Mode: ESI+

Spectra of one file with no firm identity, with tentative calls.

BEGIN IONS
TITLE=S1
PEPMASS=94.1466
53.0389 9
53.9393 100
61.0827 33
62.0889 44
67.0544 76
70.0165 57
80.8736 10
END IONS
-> No confident formula. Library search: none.

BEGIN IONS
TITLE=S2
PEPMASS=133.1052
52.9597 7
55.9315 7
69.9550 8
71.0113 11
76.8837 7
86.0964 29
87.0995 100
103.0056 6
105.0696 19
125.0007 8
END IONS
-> Neutral losses: CH2O2 to 87.0995. No confident formula. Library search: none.

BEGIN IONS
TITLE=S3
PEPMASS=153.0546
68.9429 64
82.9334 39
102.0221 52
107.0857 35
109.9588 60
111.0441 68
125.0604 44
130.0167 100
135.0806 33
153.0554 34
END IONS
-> Ion formula C8H9O3+; adduct and structure open. Much of the strong signal is not assigned to this ion.

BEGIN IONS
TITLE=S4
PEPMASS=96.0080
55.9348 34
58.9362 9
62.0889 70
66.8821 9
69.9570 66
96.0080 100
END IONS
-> Reads as inorganic or metal-containing ion. Estimated probability 0.65.

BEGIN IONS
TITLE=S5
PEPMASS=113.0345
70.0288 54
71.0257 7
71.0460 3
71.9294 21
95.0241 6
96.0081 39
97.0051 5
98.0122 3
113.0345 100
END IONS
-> Best ion formula, uncertain: C4H5N2O2+. This spectrum alone may not be enough to confirm it. Estimated probability 0.77.
Peaks: m/z 70.0288 C3H4NO+ loss of HNCO; m/z 95.0241 C4H3N2O+ loss of H2O; m/z 96.0081 C4H2NO2+ loss of NH3; m/z 113.0345 C4H5N2O2+ precursor
Possible structures for C4H4N2O2 [M+H]+ (probability): Uracil, O=c1cc[nH]c(=O)[nH]1 (56%); none of these (44%)

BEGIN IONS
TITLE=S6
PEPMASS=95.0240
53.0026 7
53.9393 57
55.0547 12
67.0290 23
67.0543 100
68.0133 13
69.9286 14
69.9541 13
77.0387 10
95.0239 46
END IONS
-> Neutral losses: HCN to 68.0133, CO to 67.0290. Small ions: 68.0133 C3H2NO+, 67.0290 C3H3N2+. No confident formula. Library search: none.

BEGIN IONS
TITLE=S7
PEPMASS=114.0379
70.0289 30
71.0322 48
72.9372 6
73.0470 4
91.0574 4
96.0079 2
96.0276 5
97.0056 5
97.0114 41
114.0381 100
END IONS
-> Neutral losses: NH3 to 97.0114, H2O to 96.0276, HNCO to 71.0322. No confident formula. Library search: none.

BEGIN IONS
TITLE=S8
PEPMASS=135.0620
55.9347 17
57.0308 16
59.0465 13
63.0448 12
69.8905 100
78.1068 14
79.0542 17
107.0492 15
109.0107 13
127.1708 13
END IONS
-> No confident formula. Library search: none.
